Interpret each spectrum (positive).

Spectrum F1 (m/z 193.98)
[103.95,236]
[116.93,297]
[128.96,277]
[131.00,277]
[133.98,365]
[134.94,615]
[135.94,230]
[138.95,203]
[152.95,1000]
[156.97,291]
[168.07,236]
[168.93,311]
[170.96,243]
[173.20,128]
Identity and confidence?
Reads as inorganic or metal-containing ion. Elutes at 1.2 min.

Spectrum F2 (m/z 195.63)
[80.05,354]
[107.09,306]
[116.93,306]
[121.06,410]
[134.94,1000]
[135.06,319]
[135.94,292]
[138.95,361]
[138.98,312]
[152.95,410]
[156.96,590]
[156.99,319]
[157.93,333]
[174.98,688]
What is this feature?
Reads as inorganic or metal-containing ion. Elutes at 1.2 min.

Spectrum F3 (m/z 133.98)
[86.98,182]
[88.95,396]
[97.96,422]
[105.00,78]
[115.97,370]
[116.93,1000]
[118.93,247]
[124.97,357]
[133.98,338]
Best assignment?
Reads as inorganic or metal-containing ion. Elutes at 1.2 min.

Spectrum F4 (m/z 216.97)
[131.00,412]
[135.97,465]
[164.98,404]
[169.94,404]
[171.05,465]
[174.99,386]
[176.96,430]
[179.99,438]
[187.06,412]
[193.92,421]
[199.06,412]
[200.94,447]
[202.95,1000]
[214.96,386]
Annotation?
Reads as inorganic or metal-containing ion. Elutes at 1.7 min.

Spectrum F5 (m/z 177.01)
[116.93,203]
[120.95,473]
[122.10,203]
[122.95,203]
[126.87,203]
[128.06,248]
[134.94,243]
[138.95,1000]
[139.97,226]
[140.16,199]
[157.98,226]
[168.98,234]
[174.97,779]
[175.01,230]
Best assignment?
Reads as inorganic or metal-containing ion. Elutes at 1.8 min.

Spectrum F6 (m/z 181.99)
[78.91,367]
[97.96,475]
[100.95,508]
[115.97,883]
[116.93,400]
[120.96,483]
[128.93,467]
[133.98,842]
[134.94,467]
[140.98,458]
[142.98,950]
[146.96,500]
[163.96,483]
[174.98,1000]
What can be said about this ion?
Reads as inorganic or metal-containing ion. Elutes at 1.9 min.

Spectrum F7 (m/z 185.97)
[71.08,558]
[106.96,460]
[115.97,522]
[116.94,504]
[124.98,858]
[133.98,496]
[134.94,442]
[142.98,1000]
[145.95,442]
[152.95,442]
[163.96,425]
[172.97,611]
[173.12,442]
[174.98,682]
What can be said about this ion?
Reads as inorganic or metal-containing ion. Elutes at 2.1 min.

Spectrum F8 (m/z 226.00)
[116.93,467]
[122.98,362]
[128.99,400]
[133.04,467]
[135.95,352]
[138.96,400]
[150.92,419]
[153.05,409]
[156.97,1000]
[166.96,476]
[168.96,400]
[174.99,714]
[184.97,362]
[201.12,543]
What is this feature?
Reads as inorganic or metal-containing ion. Elutes at 2.2 min.

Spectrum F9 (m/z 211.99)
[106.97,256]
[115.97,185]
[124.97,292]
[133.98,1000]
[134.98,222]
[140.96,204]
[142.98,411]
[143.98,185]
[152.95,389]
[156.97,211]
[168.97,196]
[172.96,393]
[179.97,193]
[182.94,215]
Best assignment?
Reads as inorganic or metal-containing ion. Elutes at 2.5 min.

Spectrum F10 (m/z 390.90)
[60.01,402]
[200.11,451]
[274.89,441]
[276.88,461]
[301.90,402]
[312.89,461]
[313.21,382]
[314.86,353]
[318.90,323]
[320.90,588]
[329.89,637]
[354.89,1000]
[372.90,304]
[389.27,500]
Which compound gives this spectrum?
Reads as inorganic or metal-containing ion. Elutes at 2.6 min.

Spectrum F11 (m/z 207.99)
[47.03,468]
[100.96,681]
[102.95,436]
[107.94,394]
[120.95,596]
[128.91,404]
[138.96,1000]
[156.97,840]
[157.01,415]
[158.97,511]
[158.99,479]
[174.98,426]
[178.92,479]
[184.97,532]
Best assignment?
Reads as inorganic or metal-containing ion. Elutes at 2.6 min.

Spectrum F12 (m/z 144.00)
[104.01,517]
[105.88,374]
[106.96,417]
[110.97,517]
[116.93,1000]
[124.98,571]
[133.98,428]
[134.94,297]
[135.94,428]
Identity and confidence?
Reads as inorganic or metal-containing ion. Elutes at 3.2 min.

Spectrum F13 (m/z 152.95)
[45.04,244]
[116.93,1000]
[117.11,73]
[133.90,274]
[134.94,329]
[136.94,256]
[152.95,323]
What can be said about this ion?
Reads as inorganic or metal-containing ion. Elutes at 3.8 min.

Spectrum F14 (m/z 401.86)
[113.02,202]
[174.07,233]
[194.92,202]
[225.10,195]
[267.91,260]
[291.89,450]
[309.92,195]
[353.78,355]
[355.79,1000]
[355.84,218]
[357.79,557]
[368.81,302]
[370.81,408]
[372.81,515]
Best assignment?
Reads as inorganic or metal-containing ion. Elutes at 4.0 min.

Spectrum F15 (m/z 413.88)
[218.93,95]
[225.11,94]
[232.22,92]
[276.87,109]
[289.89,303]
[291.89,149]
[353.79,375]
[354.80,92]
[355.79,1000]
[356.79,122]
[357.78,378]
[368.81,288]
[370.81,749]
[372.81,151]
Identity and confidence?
Reads as inorganic or metal-containing ion. Elutes at 4.0 min.

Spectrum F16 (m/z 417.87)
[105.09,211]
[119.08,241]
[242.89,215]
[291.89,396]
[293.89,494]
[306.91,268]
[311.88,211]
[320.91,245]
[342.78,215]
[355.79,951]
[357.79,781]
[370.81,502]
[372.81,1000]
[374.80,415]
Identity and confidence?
Reads as inorganic or metal-containing ion. Elutes at 4.1 min.

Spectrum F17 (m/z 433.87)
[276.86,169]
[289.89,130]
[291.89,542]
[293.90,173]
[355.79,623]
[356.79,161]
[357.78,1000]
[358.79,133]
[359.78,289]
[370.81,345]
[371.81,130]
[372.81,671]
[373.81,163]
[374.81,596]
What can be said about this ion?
Reads as inorganic or metal-containing ion. Elutes at 4.2 min.

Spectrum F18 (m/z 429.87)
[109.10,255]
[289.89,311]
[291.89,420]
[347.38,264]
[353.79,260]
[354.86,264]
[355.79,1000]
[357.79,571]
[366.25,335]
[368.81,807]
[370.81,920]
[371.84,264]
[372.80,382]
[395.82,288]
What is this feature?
Reads as inorganic or metal-containing ion. Elutes at 4.2 min.

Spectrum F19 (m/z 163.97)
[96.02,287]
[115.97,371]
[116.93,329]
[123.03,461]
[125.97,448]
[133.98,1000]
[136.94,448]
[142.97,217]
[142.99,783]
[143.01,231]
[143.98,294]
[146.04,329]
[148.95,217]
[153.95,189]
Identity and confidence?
Reads as inorganic or metal-containing ion. Elutes at 4.2 min.

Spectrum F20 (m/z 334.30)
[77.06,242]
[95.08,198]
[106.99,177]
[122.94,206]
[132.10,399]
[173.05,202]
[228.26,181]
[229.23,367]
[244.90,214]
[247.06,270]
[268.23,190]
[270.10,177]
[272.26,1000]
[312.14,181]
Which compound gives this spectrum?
Ion formula probably C18H40NO4+. This scan alone may not settle the call. Elutes at 4.5 min.

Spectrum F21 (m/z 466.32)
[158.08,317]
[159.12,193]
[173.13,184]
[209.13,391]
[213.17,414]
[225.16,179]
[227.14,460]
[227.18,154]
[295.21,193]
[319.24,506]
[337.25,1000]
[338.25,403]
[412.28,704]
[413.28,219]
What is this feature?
[M+H]+ of C26H43NO6, probably glycocholic acid, CC(CCC(=O)NCC(=O)O)C1CCC2C3C(O)CC4CC(O)CCC4(C)C3CC(O)C12C. Class: Steroids and steroid derivatives. Elutes at 4.6 min.
Ranked candidates for C26H43NO6 [M+H]+: glycocholic acid, CC(CCC(=O)NCC(=O)O)C1CCC2C3C(O)CC4CC(O)CCC4(C)C3CC(O)C12C, p=86%; not listed, p=14%

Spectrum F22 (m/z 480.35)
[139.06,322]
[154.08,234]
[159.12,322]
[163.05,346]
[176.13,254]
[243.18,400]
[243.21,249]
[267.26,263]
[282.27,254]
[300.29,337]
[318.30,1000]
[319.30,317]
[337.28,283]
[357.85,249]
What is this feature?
Ion formula probably C24H50NO8+. This scan alone may not settle the call. Elutes at 5.0 min.

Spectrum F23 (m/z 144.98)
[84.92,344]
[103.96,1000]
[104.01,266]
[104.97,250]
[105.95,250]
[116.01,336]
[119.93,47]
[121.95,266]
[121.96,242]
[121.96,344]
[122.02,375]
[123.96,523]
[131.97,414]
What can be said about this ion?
Reads as inorganic or metal-containing ion. Elutes at 6.3 min.

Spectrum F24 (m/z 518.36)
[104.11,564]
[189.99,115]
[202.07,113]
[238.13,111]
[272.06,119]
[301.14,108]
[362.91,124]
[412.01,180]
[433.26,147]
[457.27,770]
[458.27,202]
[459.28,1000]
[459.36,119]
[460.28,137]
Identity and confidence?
Ion formula probably C25H54NNaO6P+. This scan alone may not settle the call. Elutes at 6.7 min.

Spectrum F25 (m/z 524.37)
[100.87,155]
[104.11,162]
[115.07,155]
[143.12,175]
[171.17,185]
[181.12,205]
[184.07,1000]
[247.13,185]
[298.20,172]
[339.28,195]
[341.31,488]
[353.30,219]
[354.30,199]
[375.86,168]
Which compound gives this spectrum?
Ion formula probably C26H55NO7P+. Elutes at 6.9 min.

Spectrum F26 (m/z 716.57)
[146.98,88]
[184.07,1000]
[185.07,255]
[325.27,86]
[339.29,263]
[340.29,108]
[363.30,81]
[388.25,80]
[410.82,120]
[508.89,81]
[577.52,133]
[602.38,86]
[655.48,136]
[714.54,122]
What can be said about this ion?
Ion formula probably C40H79NO7P+. This scan alone may not settle the call. Elutes at 7.3 min.

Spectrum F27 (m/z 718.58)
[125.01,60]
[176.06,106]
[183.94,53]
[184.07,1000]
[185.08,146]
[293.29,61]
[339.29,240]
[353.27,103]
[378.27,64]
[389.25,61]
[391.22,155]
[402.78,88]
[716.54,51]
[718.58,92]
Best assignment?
Ion formula probably C40H81NO7P+. This scan alone may not settle the call. Elutes at 7.6 min.

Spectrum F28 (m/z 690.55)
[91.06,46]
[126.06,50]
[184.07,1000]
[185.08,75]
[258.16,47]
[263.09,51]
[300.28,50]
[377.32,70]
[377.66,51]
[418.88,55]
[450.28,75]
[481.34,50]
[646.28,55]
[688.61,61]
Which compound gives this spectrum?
Tentatively the lipid PC O-30:1 (C38H76NO7P, [M+H]+). Elutes at 9.0 min.

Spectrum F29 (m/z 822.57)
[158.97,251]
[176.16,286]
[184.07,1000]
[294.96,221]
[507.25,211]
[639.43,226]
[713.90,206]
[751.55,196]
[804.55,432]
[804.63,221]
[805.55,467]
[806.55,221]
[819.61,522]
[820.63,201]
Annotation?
Ion formula probably C46H81NO9P+. Elutes at 10.6 min.

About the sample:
Species named by the depositors: Bryozoan and Tunicates
Instrument: maXis
Study design: Extracts of bryozoan and tunicate invertebrates from a reef were profiled by UPLC-MS/MS for molecular networking.
Preparation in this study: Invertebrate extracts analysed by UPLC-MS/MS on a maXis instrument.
Sample: material: invertebrate extract (bryozoan or tunicate); method: UPLC-MS/MS, maXis
Dataset: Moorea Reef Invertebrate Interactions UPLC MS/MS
